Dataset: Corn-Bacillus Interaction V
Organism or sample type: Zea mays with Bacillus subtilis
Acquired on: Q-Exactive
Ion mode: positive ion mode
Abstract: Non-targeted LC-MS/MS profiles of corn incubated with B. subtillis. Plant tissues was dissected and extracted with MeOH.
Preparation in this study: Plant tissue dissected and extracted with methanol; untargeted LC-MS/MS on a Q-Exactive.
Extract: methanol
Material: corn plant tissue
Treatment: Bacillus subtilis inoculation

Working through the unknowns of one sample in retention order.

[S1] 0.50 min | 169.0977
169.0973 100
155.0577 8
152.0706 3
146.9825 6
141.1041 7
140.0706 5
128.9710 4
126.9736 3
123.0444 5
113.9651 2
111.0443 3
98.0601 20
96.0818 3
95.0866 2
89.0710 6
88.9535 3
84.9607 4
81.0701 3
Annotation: Ion C8H13N2O2+, likely [M+H]+ of C8H12N2O2; structure open.
Annotated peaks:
169.0973 C8H13N2O2+ (precursor)
152.0706 C8H10NO2+ loss of NH3
140.0706 C7H10NO2+ loss of CH3N
123.0444 C7H7O2+ loss of CH6N2
111.0443 C6H7O2+ loss of C2H6N2
98.0601 C5H8NO+ loss of C3H5NO
89.0710 C3H9N2O+ loss of C5H4O
81.0701 C6H9+ loss of C2H4N2O2

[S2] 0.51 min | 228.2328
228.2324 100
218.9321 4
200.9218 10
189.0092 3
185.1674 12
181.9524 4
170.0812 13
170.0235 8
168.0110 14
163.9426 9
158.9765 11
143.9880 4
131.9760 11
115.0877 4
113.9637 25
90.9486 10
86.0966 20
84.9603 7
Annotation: Ion formula probably C14H30NO+. A better scan would help confirm this.

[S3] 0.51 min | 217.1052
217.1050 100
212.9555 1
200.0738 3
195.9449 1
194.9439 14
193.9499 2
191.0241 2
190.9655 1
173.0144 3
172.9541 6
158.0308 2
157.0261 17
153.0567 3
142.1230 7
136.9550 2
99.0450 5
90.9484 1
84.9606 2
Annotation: Reads as inorganic or metal-containing ion. A better scan would help confirm this.

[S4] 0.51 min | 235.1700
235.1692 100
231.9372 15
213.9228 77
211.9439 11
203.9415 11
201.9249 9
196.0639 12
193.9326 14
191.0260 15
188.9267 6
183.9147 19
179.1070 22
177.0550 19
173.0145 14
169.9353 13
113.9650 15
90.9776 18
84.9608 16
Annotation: Ion formula probably C15H23O2+. A better scan would help confirm this. Much of the strong signal is not assigned to this ion.

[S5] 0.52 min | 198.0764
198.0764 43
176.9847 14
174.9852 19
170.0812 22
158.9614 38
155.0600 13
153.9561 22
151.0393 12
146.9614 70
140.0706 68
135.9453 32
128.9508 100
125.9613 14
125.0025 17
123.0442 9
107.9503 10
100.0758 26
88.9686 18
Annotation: Ion formula probably C9H12NO4+. This spectrum alone may not be enough to confirm it. Much of the strong signal is not assigned to this ion.

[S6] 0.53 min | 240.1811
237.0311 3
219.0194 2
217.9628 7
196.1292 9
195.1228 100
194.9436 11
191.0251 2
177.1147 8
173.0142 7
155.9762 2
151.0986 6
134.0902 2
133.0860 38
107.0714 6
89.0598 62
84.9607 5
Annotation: Ion formula probably C10H26NO5+. A better scan would help confirm this.
Annotated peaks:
195.1228 C8H19O5+ loss of C2H7N
89.0598 C4H9O2+

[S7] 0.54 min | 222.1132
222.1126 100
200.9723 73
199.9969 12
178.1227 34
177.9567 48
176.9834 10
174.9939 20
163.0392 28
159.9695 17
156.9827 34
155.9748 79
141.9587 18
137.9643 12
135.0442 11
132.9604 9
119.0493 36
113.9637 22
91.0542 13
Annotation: Ion formula C12H16NO3+; adduct and structure open. Much of the strong signal is not assigned to this ion.

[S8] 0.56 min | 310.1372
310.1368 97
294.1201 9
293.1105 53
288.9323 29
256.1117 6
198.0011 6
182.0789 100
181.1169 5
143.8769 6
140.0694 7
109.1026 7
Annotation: Losses from the precursor: NH3 to 293.1105. Ranked ion formulas (unconfirmed): C12H21N3NaO5+ 0.09. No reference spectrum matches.

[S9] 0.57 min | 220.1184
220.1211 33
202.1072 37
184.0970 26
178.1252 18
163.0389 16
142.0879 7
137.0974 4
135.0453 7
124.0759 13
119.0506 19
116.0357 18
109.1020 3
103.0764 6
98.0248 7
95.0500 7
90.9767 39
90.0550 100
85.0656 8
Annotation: [M+H]+ of C9H17NO5, probably pantothenic acid, CC(C)(CO)C(O)C(=O)NCCC(=O)O. A better scan would help confirm this.
Possible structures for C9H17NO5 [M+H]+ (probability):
pantothenic acid, CC(C)(CO)C(O)C(=O)NCCC(=O)O (81%)
not listed (19%)
Annotated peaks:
202.1072 C9H16NO4+ loss of H2O
184.0970 C9H14NO3+ loss of 2 H2O
124.0759 C7H10NO+ loss of C2H8O4
95.0500 C6H7O+
90.0550 C3H8NO2+
85.0656 C5H9O+

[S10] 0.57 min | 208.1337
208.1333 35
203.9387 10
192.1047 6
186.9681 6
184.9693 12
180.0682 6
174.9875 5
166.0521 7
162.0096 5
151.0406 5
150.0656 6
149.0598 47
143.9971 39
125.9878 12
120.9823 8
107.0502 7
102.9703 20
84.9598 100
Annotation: Ion formula probably C12H18NO2+. Much of the strong signal is not assigned to this ion.

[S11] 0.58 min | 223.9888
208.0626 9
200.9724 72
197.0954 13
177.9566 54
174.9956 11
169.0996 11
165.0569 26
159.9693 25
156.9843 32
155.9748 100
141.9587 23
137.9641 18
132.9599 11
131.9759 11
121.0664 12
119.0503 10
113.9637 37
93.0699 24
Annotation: Reads as inorganic or metal-containing ion.

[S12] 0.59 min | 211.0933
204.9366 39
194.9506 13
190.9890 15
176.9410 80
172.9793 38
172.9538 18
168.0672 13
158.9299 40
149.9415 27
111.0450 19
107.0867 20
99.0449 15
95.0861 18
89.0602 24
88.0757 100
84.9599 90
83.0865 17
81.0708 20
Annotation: Fragments with one fitting formula: 89.0602 C4H9O2+. No formula scored well. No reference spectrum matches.

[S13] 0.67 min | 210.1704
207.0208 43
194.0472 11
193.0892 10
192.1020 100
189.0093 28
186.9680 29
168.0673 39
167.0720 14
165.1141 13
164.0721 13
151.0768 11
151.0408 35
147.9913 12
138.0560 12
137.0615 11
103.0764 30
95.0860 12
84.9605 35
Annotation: No formula scored well. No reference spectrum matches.

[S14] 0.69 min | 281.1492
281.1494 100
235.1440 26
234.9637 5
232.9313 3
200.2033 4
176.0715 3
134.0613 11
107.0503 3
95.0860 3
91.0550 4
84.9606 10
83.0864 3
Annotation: Ion formula probably C14H21N2O4+. A better scan would help confirm this.
Annotated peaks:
281.1494 C14H21N2O4+ (precursor)
235.1440 C13H19N2O2+ loss of CH2O2
176.0715 C10H10NO2+
95.0860 C7H11+
91.0550 C7H7+
83.0864 C6H11+

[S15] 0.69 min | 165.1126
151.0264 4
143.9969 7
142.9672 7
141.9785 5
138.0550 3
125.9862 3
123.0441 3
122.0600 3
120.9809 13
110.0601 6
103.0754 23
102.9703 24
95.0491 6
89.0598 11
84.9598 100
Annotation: Ion formula C7H17O4+; adduct and structure open. Much of the strong signal is not assigned to this ion.

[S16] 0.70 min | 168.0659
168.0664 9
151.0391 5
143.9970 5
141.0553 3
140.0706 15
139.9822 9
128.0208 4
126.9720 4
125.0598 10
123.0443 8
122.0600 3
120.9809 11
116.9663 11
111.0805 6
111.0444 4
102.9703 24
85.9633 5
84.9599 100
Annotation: Ion formula probably C8H10NO3+. Much of the strong signal is not assigned to this ion.

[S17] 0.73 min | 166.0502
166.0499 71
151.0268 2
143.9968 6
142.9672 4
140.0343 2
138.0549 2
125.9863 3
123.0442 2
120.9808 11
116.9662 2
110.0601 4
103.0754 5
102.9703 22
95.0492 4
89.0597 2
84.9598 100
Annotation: Likely calcium adduct ion: CaC2H12N3O3+.

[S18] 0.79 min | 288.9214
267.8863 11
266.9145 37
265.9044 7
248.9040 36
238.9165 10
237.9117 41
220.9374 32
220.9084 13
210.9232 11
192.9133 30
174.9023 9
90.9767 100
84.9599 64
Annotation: Reads as inorganic or metal-containing ion.

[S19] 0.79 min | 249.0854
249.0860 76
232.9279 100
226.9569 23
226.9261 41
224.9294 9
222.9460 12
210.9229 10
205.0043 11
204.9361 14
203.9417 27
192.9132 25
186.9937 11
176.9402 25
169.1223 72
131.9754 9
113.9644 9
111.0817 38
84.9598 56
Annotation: Reads as inorganic or metal-containing ion. A better scan would help confirm this.

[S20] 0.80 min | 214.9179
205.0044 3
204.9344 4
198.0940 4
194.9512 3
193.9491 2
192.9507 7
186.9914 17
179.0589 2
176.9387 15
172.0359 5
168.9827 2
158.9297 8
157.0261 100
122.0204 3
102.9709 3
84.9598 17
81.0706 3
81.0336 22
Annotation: Reads as inorganic or metal-containing ion.

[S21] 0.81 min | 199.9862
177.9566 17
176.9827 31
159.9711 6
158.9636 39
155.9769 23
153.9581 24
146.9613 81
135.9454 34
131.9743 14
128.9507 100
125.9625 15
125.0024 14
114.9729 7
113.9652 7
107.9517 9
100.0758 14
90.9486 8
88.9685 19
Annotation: Reads as inorganic or metal-containing ion.

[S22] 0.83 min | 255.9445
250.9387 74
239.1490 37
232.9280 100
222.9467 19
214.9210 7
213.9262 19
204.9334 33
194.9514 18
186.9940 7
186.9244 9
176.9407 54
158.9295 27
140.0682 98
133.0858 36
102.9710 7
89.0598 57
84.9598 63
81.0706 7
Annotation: Reads as inorganic or metal-containing ion.

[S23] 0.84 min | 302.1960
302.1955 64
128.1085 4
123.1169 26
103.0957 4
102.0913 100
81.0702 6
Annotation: Tentatively CC1(C)CC(OC(=O)CCC(=O)O)CC(C)(C)N1CCO (C15H27NO5, [M+H]+).
Possible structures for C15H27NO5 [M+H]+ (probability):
CC1(C)CC(OC(=O)CCC(=O)O)CC(C)(C)N1CCO (66%)
CC1(C)CC(O)CC(C)(C)N1CCOC(=O)CCC(=O)O (5%)
CCON1C(C)(C)CC(OC(=O)CCC(=O)O)CC1(C)C (4%)
CC(O)N1C(C)(C)CC(OC(=O)CCC(=O)O)CC1(C)C (3%)
not listed (22%)
Annotated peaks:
302.1955 C15H28NO5+ (precursor)
123.1169 C9H15+
102.0913 C5H12NO+
81.0702 C6H9+

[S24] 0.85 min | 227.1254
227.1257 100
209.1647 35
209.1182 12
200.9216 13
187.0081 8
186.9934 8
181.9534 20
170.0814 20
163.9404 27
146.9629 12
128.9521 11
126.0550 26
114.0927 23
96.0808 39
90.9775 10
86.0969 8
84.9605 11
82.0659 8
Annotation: Fragments with one fitting formula: 170.0814 C8H12NO3+, 96.0808 C6H10N+, 86.0969 C5H12N+. No formula scored well. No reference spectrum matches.

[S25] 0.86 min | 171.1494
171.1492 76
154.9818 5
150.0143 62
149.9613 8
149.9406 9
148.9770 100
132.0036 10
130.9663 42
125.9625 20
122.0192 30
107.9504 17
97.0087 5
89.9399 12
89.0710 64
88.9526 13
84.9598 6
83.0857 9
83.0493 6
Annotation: Ion formula probably C9H19N2O+. A better scan would help confirm this. Much of the strong signal is not assigned to this ion.
